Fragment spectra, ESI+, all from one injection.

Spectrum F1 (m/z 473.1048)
67.0411=31
184.0340=69
286.6915=38
293.0417=656 C15H10NaO5+ (C6H12O6 lost)
310.0453=44
311.0518=401 C15H12NaO6+ (C6H10O5 lost)
431.9360=39
455.0935=711 C21H20NaO10+ (H2O lost)
473.1055=999 C21H22NaO11+ precursor
Call: C21H22NaO11+; most likely C21H22O11 as [M+Na]+. No structure assigned. Estimated probability 0.81. tR 220 s.

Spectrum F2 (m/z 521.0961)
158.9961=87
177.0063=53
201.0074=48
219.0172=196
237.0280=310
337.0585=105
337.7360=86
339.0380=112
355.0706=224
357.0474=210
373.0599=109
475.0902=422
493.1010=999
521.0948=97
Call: Losses from the precursor: CO to 493.1010, CH2O2 to 475.0902. tR 212 s.

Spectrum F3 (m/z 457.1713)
269.1278=350 C16H17N2O2+ (C6H8N2O5 lost)
315.1331=376 C17H19N2O4+ (C5H6N2O3 lost)
325.1167=61
349.1180=70 C20H17N2O4+ (C2H8N2O3 lost)
353.1132=53 C19H17N2O5+ (C3H8N2O2 lost)
366.1451=71 C20H20N3O4+ (C2H5NO3 lost)
367.1287=79 C20H19N2O5+ (C2H6N2O2 lost)
377.1130=62 C21H17N2O5+ (CH8N2O2 lost)
394.1391=80 C21H20N3O5+ (CH5NO2 lost)
395.1230=579 C21H19N2O6+ (CH6N2O lost)
412.1496=999 C21H22N3O6+ (CH3NO lost)
423.1177=101
440.1451=192 C22H22N3O7+ (NH3 lost)
457.1714=176 C22H25N4O7+ precursor
Call: Tentatively NC(=O)CC1NC(=O)C(N)Cc2ccc(O)c(c2)Oc2ccc(cc2)CC(C(=O)O)NC1=O or a related isomer (C22H24N4O7, [M+H]+). Class: Carboxylic acids and derivatives. Estimated probability 0.52. tR 195 s.
Ranked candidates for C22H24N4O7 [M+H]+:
- NC(=O)CC1NC(=O)C(N)Cc2ccc(O)c(c2)Oc2ccc(cc2)CC(C(=O)O)NC1=O: 0.24
- NC(=O)CC1NC(=O)C(N)Cc2ccc(O)c(c2)Oc2cccc(c2)CC(C(=O)O)NC1=O: 0.24
- other: 0.52

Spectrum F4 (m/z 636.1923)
271.0595=999 C15H11O5+
293.0418=17
294.0453=25
347.0940=86
348.0972=56
618.1498=145
Call: Best ion formula, uncertain: C29H34NO15+. Estimated probability 0.64. tR 205 s.

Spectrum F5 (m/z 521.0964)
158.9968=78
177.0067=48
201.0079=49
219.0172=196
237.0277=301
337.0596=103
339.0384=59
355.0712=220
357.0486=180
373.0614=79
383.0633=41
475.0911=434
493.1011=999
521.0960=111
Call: Losses from the precursor: CO to 493.1011, CH2O2 to 475.0911. tR 220 s.

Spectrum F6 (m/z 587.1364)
95.9395=55
134.1627=82
136.0707=62
293.0415=999 C15H10NaO5+
317.0842=209 C11H18NaO9+
337.7522=99
337.7867=79
587.1368=978 C26H28NaO14+ precursor
Call: C26H28NaO14+; most likely C26H28O14 as [M+Na]+. No structure assigned. Estimated probability 0.70. tR 219 s.
Ranked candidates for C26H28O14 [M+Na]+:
- Apiin, O=c1cc(-c2ccc(O)cc2)oc2cc(OC3OC(CO)C(O)C(O)C3OC3OCC(O)(CO)C3O)cc(O)c12: 0.30
- O=c1cc(-c2ccc(O)cc2)oc2cc(OC3OC(CO)C(O)C(O)C3OC3OCC(O)C(O)C3O)cc(O)c12: 0.04
- O=c1c(-c2ccc(O)cc2)coc2c(OC3OC(COC4OCC(O)(CO)C4O)C(O)C(O)C3O)c(O)ccc12: 0.03
- other: 0.63

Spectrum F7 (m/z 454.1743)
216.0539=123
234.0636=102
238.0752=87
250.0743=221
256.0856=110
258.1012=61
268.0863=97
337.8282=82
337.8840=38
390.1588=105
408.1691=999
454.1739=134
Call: Losses from the precursor: CH2O2 to 408.1691, CH2O2 + H2O to 390.1588. Formula candidates: C21H29ClN3O6+ (score 0.11, explains 88%). tR 238 s.

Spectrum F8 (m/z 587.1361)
57.9714=18
114.0467=24
157.1743=22
179.1427=19
180.1964=24
264.7382=25
293.0415=999 C15H10NaO5+
311.0510=29
317.0841=170 C11H18NaO9+
408.4795=22
518.8566=28
526.5552=24
582.2742=29
587.1364=854 C26H28NaO14+ precursor
Call: C26H28NaO14+; most likely C26H28O14 as [M+Na]+. No structure assigned. Estimated probability 0.78. tR 217 s.
Ranked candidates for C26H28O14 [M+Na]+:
- Apiin, O=c1cc(-c2ccc(O)cc2)oc2cc(OC3OC(CO)C(O)C(O)C3OC3OCC(O)(CO)C3O)cc(O)c12: 0.23
- O=c1cc(-c2ccc(O)cc2)oc2cc(OC3OC(CO)C(O)C(O)C3OC3OCC(O)C(O)C3O)cc(O)c12: 0.11
- other: 0.66

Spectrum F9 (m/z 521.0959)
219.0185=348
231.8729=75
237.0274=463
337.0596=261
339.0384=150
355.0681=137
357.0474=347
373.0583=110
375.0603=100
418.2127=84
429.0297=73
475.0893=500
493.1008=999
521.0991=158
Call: Losses from the precursor: CO to 493.1008, CH2O2 to 475.0893. Formula candidates: C23H22ClN2O10+ (score 0.09, explains 80%). tR 224 s.

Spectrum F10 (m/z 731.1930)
161.0212=15 C7H6NaO3+
279.0276=74
295.0570=24 C15H12NaO5+
321.0955=66
337.8064=22
337.8492=22
412.0436=16
430.3509=18
433.0894=277 C22H18NaO8+
459.1264=157 C21H24NaO10+
577.1310=61 C28H26NaO12+ (C8H10O3 lost)
595.1452=28
666.2172=18
731.1937=999 C36H36NaO15+ precursor
Call: C36H36NaO15+; most likely C36H36O15 as [M+Na]+. No structure assigned. Class: Flavonoids. Estimated probability 0.78. tR 237 s.
Ranked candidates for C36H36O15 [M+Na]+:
- OCC1OC(OC2Cc3c(O)cc(O)c(C4c5c(O)cc(O)cc5OC(c5ccc(O)cc5)C4O)c3OC2c2ccc(O)cc2)C(O)C(O)C1O (in silico): 0.13
- other: 0.87

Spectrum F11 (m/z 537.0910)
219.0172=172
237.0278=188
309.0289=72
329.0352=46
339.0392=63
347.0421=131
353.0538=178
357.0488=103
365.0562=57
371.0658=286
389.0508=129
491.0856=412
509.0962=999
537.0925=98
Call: Losses from the precursor: CO to 509.0962, CH2O2 to 491.0856. tR 200 s.

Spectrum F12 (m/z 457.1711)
269.1276=261 C16H17N2O2+ (C6H8N2O5 lost)
315.1332=407 C17H19N2O4+ (C5H6N2O3 lost)
325.1173=67 C18H17N2O4+ (C4H8N2O3 lost)
349.1197=63 C20H17N2O4+ (C2H8N2O3 lost)
353.1131=60 C19H17N2O5+ (C3H8N2O2 lost)
366.1437=51 C20H20N3O4+ (C2H5NO3 lost)
367.1294=89 C20H19N2O5+ (C2H6N2O2 lost)
377.1115=51 C16H17N4O7+ (C6H8 lost)
394.1396=113 C21H20N3O5+ (CH5NO2 lost)
395.1233=553 C21H19N2O6+ (CH6N2O lost)
412.1494=999 C21H22N3O6+ (CH3NO lost)
423.1181=86
440.1439=198 C22H22N3O7+ (NH3 lost)
457.1722=223 C22H25N4O7+ precursor
Call: Tentatively NC(=O)CC1NC(=O)C(N)Cc2ccc(O)c(c2)Oc2ccc(cc2)CC(C(=O)O)NC1=O or a related isomer (C22H24N4O7, [M+H]+). Class: Carboxylic acids and derivatives. Estimated probability 0.52. tR 194 s.
Ranked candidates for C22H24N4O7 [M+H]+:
- NC(=O)CC1NC(=O)C(N)Cc2ccc(O)c(c2)Oc2ccc(cc2)CC(C(=O)O)NC1=O: 0.24
- NC(=O)CC1NC(=O)C(N)Cc2ccc(O)c(c2)Oc2cccc(c2)CC(C(=O)O)NC1=O: 0.24
- other: 0.52

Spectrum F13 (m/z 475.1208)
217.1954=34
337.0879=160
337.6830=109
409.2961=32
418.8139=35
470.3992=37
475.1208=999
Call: The ion is C21H24NaO11+. This ion alone may not settle the call. tR 155 s.

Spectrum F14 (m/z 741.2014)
123.0441=242 C7H7O2+
127.0390=619 C6H7O3+
135.0439=395 C8H7O2+
139.0388=999 C7H7O3+
151.0388=273 C8H7O3+
163.0390=335 C9H7O3+
247.0595=219 C13H11O5+
271.0594=356 C15H11O5+
275.0541=233 C14H11O6+
287.0548=321 C15H11O6+
289.0700=373 C15H13O6+
291.0861=321 C15H15O6+
301.0703=177 C16H13O6+
409.0940=253 C22H17O8+
Call: C36H37O17+; most likely C36H36O17 as [M+H]+. No structure assigned. Class: Flavonoids. Estimated probability 0.99. tR 177 s.
Ranked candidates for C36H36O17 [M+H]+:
- 7-O-Glucopyranosylcatechin-(4alpha->8)-catechin, OCC1OC(Oc2cc(O)c3c(c2)OC(c2ccc(O)c(O)c2)C(O)C3c2c(O)cc(O)c3c2OC(c2ccc(O)c(O)c2)C(O)C3)C(O)C(O)C1O: 0.06
- OCC1OC(OC2C(c3ccc(O)c(O)c3)Oc3cc(O)cc(O)c3C2c2c(O)cc(O)c3c2OC(c2ccc(O)c(O)c2)C(O)C3)C(O)C(O)C1O: 0.05
- other: 0.89

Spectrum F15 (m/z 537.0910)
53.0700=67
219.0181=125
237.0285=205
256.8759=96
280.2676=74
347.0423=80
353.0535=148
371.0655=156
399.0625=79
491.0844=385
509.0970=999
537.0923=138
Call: Losses from the precursor: CO to 509.0970, CH2O2 to 491.0844. Formula candidates: C24H22KN2O10+ (score 0.41, explains 82%); C23H22ClN2O11+ (score 0.26, explains 82%). tR 202 s.

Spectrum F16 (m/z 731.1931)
179.0124=18
259.1205=20
262.2569=18
279.0272=54 C14H8NaO5+
280.3402=15
295.0579=28 C15H12NaO5+
297.0349=37
321.0946=45 C14H18NaO7+
415.0807=20
433.0890=310 C22H18NaO8+
459.1247=126 C21H24NaO10+
577.1299=81 C28H26NaO12+ (C8H10O3 lost)
595.1458=24
731.1931=999 C36H36NaO15+ precursor
Call: C36H36NaO15+; most likely C36H36O15 as [M+Na]+. No structure assigned. Class: Flavonoids. Estimated probability 0.78. tR 236 s.
Ranked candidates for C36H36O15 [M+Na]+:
- OCC1OC(OC2Cc3c(O)cc(O)c(C4c5c(O)cc(O)cc5OC(c5ccc(O)cc5)C4O)c3OC2c2ccc(O)cc2)C(O)C(O)C1O (in silico): 0.13
- other: 0.87

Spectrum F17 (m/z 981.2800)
107.0494=590 C7H7O+
119.0492=480 C8H7O+
123.0441=375 C7H7O2+
139.0388=243 C7H7O3+
147.0440=493 C9H7O2+
151.0390=243 C8H7O3+
231.0648=558 C13H11O4+
255.0644=218 C15H11O4+
273.0752=999 C15H13O5+
275.0910=349 C15H15O5+
285.0742=331
287.0547=318 C15H11O6+
391.0807=479 C22H15O7+
393.0989=278 C22H17O7+
Call: C51H49O20+; most likely C51H48O20 as [M+H]+. No structure assigned. Class: Flavonoids. Estimated probability 0.89. tR 238 s.

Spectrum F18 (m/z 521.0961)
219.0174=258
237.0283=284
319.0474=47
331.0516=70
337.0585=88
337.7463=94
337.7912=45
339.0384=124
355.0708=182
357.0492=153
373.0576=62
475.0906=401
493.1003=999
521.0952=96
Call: Losses from the precursor: CO to 493.1003, CH2O2 to 475.0906. Formula candidates: C23H22ClN2O10+ (score 0.09, explains 86%). tR 211 s.

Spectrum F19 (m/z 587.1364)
79.9750=24
157.8367=26
293.0415=999 C15H10NaO5+
317.0841=176 C11H18NaO9+
587.1359=971 C26H28NaO14+ precursor
Call: C26H28NaO14+; most likely C26H28O14 as [M+Na]+. No structure assigned. Estimated probability 0.77. tR 215 s.
Ranked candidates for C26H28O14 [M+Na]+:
- Apiin, O=c1cc(-c2ccc(O)cc2)oc2cc(OC3OC(CO)C(O)C(O)C3OC3OCC(O)(CO)C3O)cc(O)c12: 0.34
- O=c1cc(-c2ccc(O)cc2)oc2cc(OC3OC(CO)C(O)C(O)C3OC3OCC(O)C(O)C3O)cc(O)c12: 0.17
- O=c1cc(OC2OC(CO)C(O)C(O)C2OC2OCC(O)(CO)C2O)cc2oc(-c3ccc(O)cc3)cc(O)c1-2: 0.03
- other: 0.46

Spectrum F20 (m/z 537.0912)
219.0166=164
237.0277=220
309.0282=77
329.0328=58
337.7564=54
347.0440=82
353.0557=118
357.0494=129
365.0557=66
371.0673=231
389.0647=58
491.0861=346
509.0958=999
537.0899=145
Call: Losses from the precursor: CO to 509.0958, CH2O2 to 491.0861. tR 198 s.

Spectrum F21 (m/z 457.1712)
229.2055=57
269.1286=298 C16H17N2O2+ (C6H8N2O5 lost)
315.1331=355 C17H19N2O4+ (C5H6N2O3 lost)
353.1132=64 C19H17N2O5+ (C3H8N2O2 lost)
366.1454=67 C20H20N3O4+ (C2H5NO3 lost)
367.1285=66 C20H19N2O5+ (C2H6N2O2 lost)
377.1136=60 C21H17N2O5+ (CH8N2O2 lost)
394.1423=88
395.1231=538 C21H19N2O6+ (CH6N2O lost)
412.1494=999 C21H22N3O6+ (CH3NO lost)
412.2010=71
423.1149=72
440.1472=166 C22H22N3O7+ (NH3 lost)
457.1715=213 C22H25N4O7+ precursor
Call: Tentatively NC(=O)CC1NC(=O)C(N)Cc2ccc(O)c(c2)Oc2ccc(cc2)CC(C(=O)O)NC1=O or a related isomer (C22H24N4O7, [M+H]+). Class: Carboxylic acids and derivatives. Estimated probability 0.52. tR 196 s.
Ranked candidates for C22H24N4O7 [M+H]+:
- NC(=O)CC1NC(=O)C(N)Cc2ccc(O)c(c2)Oc2ccc(cc2)CC(C(=O)O)NC1=O: 0.24
- NC(=O)CC1NC(=O)C(N)Cc2ccc(O)c(c2)Oc2cccc(c2)CC(C(=O)O)NC1=O: 0.24
- other: 0.52

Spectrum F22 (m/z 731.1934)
69.9523=38
79.0161=38 C3H4NaO+
87.8676=36
198.1905=40
279.0255=45 C14H8NaO5+
297.0359=69 C14H10NaO6+
321.0932=95 C14H18NaO7+
433.0885=366 C22H18NaO8+
459.1247=118 C21H24NaO10+
656.7840=45
731.1942=999 C36H36NaO15+ precursor
Call: C36H36NaO15+; most likely C36H36O15 as [M+Na]+. No structure assigned. Class: Flavonoids. Estimated probability 0.76. tR 238 s.
Ranked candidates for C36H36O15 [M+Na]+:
- OCC1OC(OC2Cc3c(O)cc(O)c(C4c5c(O)cc(O)cc5OC(c5ccc(O)cc5)C4O)c3OC2c2ccc(O)cc2)C(O)C(O)C1O (in silico): 0.13
- other: 0.87

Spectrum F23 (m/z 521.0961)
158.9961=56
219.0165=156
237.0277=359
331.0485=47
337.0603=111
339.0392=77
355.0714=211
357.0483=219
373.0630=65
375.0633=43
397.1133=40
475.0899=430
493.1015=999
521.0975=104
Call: Losses from the precursor: CO to 493.1015, CH2O2 to 475.0899. tR 213 s.

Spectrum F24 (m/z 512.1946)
161.0600=202 C10H9O2+
163.0752=91 C10H11O2+
167.0702=108 C9H11O3+
177.0550=95 C10H9O3+
181.0856=286 C10H13O3+
189.0906=441 C12H13O2+
191.0700=187 C11H11O3+
192.0771=75
207.1013=999 C12H15O3+
209.0809=223 C11H13O4+
223.0421=77 C11H11O3S+
317.1367=70 C22H21S+ (C2H13NO9 lost)
337.8333=98
361.1646=170 C20H25O6+ (C4H9NO3S lost)
Call: Best ion formula, uncertain: C24H34NO9S+. Estimated probability 0.79. tR 239 s.

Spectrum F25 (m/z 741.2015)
123.0442=291 C7H7O2+
127.0388=670 C6H7O3+
135.0437=529 C8H7O2+
139.0389=999 C7H7O3+
151.0390=316 C8H7O3+
163.0389=392 C9H7O3+
247.0590=311 C13H11O5+
259.0601=203 C14H11O5+
271.0605=450 C15H11O5+
287.0552=340 C15H11O6+
289.0696=522 C15H13O6+
291.0875=361 C15H15O6+
301.0705=179 C16H13O6+
409.0918=321 C22H17O8+
Call: C36H37O17+; most likely C36H36O17 as [M+H]+. No structure assigned. Class: Flavonoids. Estimated probability 0.99. tR 179 s.
Ranked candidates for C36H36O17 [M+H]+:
- 7-O-Glucopyranosylcatechin-(4alpha->8)-catechin, OCC1OC(Oc2cc(O)c3c(c2)OC(c2ccc(O)c(O)c2)C(O)C3c2c(O)cc(O)c3c2OC(c2ccc(O)c(O)c2)C(O)C3)C(O)C(O)C1O: 0.06
- OCC1OC(OC2C(c3ccc(O)c(O)c3)Oc3cc(O)cc(O)c3C2c2c(O)cc(O)c3c2OC(c2ccc(O)c(O)c2)C(O)C3)C(O)C(O)C1O: 0.05
- other: 0.89

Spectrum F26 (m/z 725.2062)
123.0440=136 C7H7O2+
127.0390=564 C6H7O3+
135.0440=375 C8H7O2+
139.0388=999 C7H7O3+
151.0389=218 C8H7O3+
163.0387=421 C9H7O3+
247.0596=238 C13H11O5+
271.0602=330 C15H11O5+
275.0549=174 C14H11O6+
275.0911=276 C15H15O5+
287.0545=255 C15H11O6+
289.0701=431 C15H13O6+
301.0686=192
409.0901=174 C22H17O8+
Call: Tentatively CC1OC(OC2Cc3c(O)cc(O)c(C4c5c(O)cc(O)cc5OC(c5ccc(O)c(O)c5)C4O)c3OC2c2ccc(O)c(O)c2)C(O)C(O)C1O or a related isomer (C36H36O16, [M+H]+). Class: Flavonoids. Estimated probability 0.50. tR 197 s.

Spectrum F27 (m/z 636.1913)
271.0596=999 C15H11O5+
293.0413=21
294.0459=17
347.0945=68
348.0973=52
618.1495=144
Call: Best ion formula, uncertain: C29H34NO15+. Estimated probability 0.64. tR 206 s.

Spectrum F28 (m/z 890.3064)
85.0288=44 C4H5O2+
107.0493=78 C7H7O+
139.0388=567 C7H7O3+
145.0493=24
149.0595=125 C9H9O2+
169.0490=14
181.0494=25
235.0598=15
257.0804=118 C15H13O4+
275.0908=999 C15H15O5+
283.0805=44 C13H15O7+
299.0908=16
301.0912=91 C13H17O8+
437.1429=45 C21H25O10+
Call: [2M+NH4]+ of C21H24O10; probably OCC1OC(Oc2cc(O)c3c(c2)OC(c2ccc(O)cc2)C(O)C3)C(O)C(O)C1O or a near isomer. Class: Flavonoids. This ion alone may not settle the call. Estimated probability 0.85. tR 222 s.

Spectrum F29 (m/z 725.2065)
127.0389=582 C6H7O3+
135.0441=414 C8H7O2+
139.0387=999 C7H7O3+
151.0388=286 C8H7O3+
163.0387=443 C9H7O3+
247.0594=254 C13H11O5+
259.0597=160 C14H11O5+
271.0592=350 C15H11O5+
275.0546=175 C14H11O6+
275.0906=307 C15H15O5+
287.0545=295 C15H11O6+
289.0696=467 C15H13O6+
301.0692=197
409.0914=172 C22H17O8+
Call: Tentatively CC1OC(OC2Cc3c(O)cc(O)c(C4c5c(O)cc(O)cc5OC(c5ccc(O)c(O)c5)C4O)c3OC2c2ccc(O)c(O)c2)C(O)C(O)C1O or a related isomer (C36H36O16, [M+H]+). Class: Flavonoids. Estimated probability 0.50. tR 197 s.

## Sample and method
Organism: Malvaviscus arboreus
MS platform: Orbitrap Fusion
Study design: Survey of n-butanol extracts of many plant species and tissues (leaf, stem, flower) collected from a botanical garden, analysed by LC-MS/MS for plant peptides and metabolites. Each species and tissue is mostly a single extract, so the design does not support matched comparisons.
Run details: setting: botanical garden, adult live plants; material: flower
Data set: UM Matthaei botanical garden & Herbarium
